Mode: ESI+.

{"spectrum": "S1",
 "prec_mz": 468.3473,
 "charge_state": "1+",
 "data": [[67.0540, 3.11], [70.0649, 12.79, "C4H8N+"], [72.0806, 64.16, "C4H10N+"], [81.0697, 4.18, "C6H9+"], [84.0806, 45.61, "C5H10N+"], [87.0439, 3.07], [89.0595, 100.00], [95.0854, 4.96, "C7H11+"], [98.0599, 10.50, "C5H8NO+"], [109.1013, 2.38], [121.1013, 2.06], [123.0439, 3.68], [131.0492, 2.30], [133.0656, 2.22], [133.0859, 45.68], [135.0441, 89.75, "C8H7O2+"], [137.0597, 2.38], [147.0803, 2.26], [149.0597, 2.72], [161.0599, 18.13, "C10H9O2+"], [163.0747, 3.64], [175.0757, 5.66, "C11H11O2+"], [177.0914, 3.52], [177.1124, 6.38], [195.1223, 2.33], [239.1504, 3.92], [283.1771, 2.93], [346.3113, 8.24, "C23H40NO+ loss of C7H6O2"], [397.2744, 6.15, "C26H37O3+ loss of C4H9N"], [468.3482, 13.04, "C30H46NO3+ precursor"]]}
Call: Best ion formula, uncertain: C30H46NO3+. Eluted at 16.6 min.

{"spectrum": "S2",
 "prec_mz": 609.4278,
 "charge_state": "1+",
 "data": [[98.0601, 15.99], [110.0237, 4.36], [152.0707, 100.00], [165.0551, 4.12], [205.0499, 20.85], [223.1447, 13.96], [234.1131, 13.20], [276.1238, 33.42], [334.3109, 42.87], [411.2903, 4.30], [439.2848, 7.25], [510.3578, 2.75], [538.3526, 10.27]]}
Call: Ranked ion formulas (unconfirmed): C37H57N2O5+ (100% of fragment height). Fragments with one fitting formula: 152.0707 C8H10NO2+, 98.0601 C5H8NO+. Eluted at 16.6 min.

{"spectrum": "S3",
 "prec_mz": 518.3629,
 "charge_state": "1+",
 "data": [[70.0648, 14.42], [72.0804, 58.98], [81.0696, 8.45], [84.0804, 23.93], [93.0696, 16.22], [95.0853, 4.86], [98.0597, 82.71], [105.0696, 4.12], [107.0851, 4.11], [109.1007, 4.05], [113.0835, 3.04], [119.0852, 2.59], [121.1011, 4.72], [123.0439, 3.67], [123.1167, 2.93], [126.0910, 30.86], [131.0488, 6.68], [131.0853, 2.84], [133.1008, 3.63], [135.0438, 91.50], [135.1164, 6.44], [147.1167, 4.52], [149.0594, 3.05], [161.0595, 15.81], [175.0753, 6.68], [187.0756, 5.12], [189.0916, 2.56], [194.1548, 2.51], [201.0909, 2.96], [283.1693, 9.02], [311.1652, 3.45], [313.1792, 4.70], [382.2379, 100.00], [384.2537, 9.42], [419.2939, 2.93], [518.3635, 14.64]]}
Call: Ranked ion formulas (unconfirmed): C34H48NO3+ (100% of fragment height). If C34H48NO3+: fragment formulas: 384.2537 C24H34NO3+, 382.2379 C24H32NO3+, 313.1792 C20H25O3+, 283.1693 C19H23O2+, 187.0756 C12H11O2+, 175.0753 C11H11O2+, 161.0595 C10H9O2+, 147.1167 C11H15+, 135.1164 C10H15+, 135.0438 C8H7O2+, 131.0488 C9H7O+, 126.0910 C7H12NO+, 121.1011 C9H13+, 109.1007 C8H13+, 107.0851 C8H11+, 105.0696 C8H9+, 98.0597 C5H8NO+, 95.0853 C7H11+, 93.0696 C7H9+, 84.0804 C5H10N+, 81.0696 C6H9+, 72.0804 C4H10N+, 70.0648 C4H8N+. Eluted at 16.6 min.

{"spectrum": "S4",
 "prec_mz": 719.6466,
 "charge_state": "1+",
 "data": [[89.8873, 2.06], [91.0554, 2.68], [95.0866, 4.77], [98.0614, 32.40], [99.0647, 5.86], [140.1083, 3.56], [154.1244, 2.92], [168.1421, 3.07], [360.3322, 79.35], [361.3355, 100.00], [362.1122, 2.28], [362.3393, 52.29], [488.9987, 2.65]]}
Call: Best ion formula, uncertain: C48H83N2O2+. This ion alone may not settle the call. Eluted at 16.4 min.

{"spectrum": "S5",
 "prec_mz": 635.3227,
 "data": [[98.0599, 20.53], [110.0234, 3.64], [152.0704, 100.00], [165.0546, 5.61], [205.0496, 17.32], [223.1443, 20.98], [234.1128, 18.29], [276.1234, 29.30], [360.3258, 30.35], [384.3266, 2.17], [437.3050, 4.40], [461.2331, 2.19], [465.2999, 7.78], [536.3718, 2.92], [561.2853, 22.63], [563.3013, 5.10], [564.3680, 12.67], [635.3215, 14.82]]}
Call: Fragments with one fitting formula: 152.0704 C8H10NO2+, 98.0599 C5H8NO+. Eluted at 16.6 min.

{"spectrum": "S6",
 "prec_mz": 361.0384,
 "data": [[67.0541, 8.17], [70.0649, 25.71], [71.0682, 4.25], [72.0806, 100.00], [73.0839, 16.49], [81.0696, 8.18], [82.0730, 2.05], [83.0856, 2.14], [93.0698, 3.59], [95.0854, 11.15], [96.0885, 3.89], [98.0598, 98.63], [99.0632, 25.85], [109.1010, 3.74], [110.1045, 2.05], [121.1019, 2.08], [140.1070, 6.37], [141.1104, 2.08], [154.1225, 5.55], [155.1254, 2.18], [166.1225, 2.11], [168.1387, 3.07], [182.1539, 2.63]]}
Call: Fragments with one fitting formula: 154.1225 C9H16NO+, 140.1070 C8H14NO+, 98.0598 C5H8NO+, 95.0854 C7H11+, 81.0696 C6H9+, 72.0806 C4H10N+, 70.0649 C4H8N+, 67.0541 C5H7+. Commonly read as 70.0649 (proline immonium), though other structures fit. Eluted at 16.4 min.

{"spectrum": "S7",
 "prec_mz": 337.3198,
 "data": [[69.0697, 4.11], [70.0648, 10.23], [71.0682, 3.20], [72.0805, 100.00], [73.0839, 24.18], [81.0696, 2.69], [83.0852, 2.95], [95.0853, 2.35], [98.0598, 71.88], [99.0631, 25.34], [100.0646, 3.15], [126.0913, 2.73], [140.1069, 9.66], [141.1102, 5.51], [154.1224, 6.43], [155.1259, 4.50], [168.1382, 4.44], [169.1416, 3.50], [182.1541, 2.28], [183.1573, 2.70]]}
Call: Fragments with one fitting formula: 154.1224 C9H16NO+, 140.1069 C8H14NO+, 98.0598 C5H8NO+, 72.0805 C4H10N+, 70.0648 C4H8N+. Eluted at 16.4 min.

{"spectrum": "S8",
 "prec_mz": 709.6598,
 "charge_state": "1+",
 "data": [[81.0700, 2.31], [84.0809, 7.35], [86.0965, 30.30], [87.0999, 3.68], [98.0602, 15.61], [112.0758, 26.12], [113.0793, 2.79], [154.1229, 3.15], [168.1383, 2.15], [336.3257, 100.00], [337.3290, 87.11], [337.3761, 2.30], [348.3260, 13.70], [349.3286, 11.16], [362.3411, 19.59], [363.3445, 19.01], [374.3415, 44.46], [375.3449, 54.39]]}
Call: Fragments with one fitting formula: 112.0758 C6H10NO+, 98.0602 C5H8NO+, 86.0965 C5H12N+, 84.0809 C5H10N+. Commonly read as 86.0965 (leucine or isoleucine immonium), though other structures fit. Eluted at 16.8 min.

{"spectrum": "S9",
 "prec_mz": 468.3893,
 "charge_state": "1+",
 "data": [[70.0650, 3.18], [72.0807, 13.29], [87.0438, 3.40], [89.0596, 100.00], [98.0600, 5.62], [133.0860, 47.51], [135.0441, 7.39, "C8H7O2+"], [177.1123, 6.38], [195.1231, 2.56], [239.1500, 2.82], [283.1763, 4.14]]}
Call: Ion C24H54NO7+, likely [M+NH4]+ of C24H50O7; structure open. Likely class: Organooxygen compounds. Eluted at 16.5 min.
Chance of each structure for C24H50O7 [M+NH4]+: 0.09 Hexaethylene glycol monododecyl ether, CCCCCCCCCCCCOCCOCCOCCOCCOCCOCCO; 0.05 CCCCCCCCCCC(C)OCCOCCOCCOCCOCCOCCO (in silico); 0.04 CCCCCCCC(CCCC)OCCOCCOCCOCCOCCOCCO; 0.82 other

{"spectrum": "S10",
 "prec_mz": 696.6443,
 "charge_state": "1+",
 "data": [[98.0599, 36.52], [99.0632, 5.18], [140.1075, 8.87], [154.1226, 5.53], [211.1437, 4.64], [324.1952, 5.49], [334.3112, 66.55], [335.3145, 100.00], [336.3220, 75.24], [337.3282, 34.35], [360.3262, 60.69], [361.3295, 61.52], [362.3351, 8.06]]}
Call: Fragments with one fitting formula: 154.1226 C9H16NO+, 140.1075 C8H14NO+, 98.0599 C5H8NO+. Eluted at 16.4 min.

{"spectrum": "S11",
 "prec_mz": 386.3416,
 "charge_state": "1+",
 "data": [[67.0540, 9.40, "C5H7+"], [69.0697, 3.17], [70.0649, 27.05, "C4H8N+"], [72.0806, 100.00, "C4H10N+"], [79.0540, 7.34, "C6H7+"], [81.0697, 10.31, "C6H9+"], [83.0853, 2.12], [91.0540, 5.70, "C7H7+"], [93.0697, 12.12, "C7H9+"], [95.0853, 10.50, "C7H11+"], [98.0599, 37.70, "C5H8NO+"], [105.0699, 3.94], [107.0853, 6.70, "C8H11+"], [109.1012, 4.22, "C8H13+"], [114.0913, 2.66], [119.0856, 4.14, "C9H11+"], [121.1011, 7.20, "C9H13+"], [126.0913, 7.37, "C7H12NO+"], [131.0853, 2.56], [133.1011, 2.28], [135.0804, 4.07, "C9H11O+"], [135.1168, 3.39], [140.1071, 7.26, "C8H14NO+"], [149.0961, 5.52, "C10H13O+"], [386.3432, 2.76, "C26H44NO+ precursor"]]}
Call: A weak lead: FA 22:4 amide of pyrrolidine, C26H43NO, [M+H]+. Eluted at 16.7 min.

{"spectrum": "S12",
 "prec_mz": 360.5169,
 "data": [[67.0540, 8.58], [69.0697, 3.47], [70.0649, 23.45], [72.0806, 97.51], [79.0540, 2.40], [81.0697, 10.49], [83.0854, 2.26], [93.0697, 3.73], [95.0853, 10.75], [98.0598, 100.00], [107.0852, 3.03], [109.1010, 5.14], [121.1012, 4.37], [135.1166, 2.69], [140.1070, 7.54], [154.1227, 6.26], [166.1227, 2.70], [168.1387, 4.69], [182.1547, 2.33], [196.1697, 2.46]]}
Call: Fragments with one fitting formula: 154.1227 C9H16NO+, 140.1070 C8H14NO+, 109.1010 C8H13+, 98.0598 C5H8NO+, 95.0853 C7H11+, 81.0697 C6H9+, 72.0806 C4H10N+, 70.0649 C4H8N+, 67.0540 C5H7+. Commonly read as 70.0649 (proline immonium), though other structures fit. Eluted at 16.4 min.

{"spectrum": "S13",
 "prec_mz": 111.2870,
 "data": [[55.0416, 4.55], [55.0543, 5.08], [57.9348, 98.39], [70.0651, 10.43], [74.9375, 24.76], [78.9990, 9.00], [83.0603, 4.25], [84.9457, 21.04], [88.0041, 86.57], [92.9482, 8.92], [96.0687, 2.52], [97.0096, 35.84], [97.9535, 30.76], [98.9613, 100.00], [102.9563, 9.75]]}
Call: Not annotated. Eluted at 16.6 min.

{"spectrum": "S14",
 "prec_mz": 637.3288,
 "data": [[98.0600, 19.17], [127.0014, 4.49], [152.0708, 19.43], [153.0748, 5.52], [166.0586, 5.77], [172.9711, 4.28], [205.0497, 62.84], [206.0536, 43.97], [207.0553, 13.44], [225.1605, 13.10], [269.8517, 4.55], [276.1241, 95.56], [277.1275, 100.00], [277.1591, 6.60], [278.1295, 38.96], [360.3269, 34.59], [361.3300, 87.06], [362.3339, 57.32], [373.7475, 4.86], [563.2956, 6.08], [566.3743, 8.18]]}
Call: Fragments with one fitting formula: 152.0708 C8H10NO2+, 98.0600 C5H8NO+. Eluted at 16.6 min.

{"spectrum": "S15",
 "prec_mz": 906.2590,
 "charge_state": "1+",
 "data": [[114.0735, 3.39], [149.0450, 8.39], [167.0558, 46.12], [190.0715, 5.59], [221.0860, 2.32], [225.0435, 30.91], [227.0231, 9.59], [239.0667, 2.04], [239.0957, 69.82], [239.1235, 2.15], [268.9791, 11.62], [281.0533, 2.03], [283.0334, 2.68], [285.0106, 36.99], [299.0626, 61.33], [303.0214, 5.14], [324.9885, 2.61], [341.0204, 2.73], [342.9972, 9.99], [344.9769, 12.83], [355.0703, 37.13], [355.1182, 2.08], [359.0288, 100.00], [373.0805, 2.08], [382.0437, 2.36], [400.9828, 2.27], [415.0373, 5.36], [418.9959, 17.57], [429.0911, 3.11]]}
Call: Likely siloxane background ion. Eluted at 16.6 min.

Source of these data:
Source: Piper
Acquired on: Orbitrap ID-X
Preparation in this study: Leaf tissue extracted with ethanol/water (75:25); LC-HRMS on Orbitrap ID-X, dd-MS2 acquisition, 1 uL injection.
Run details: material: leaf; extract: ethanol/water 75:25; method: LC-HRMS Orbitrap ID-X, dd-MS2, 1 uL injection
Data set: Piper Plants LC-HRMS Screening
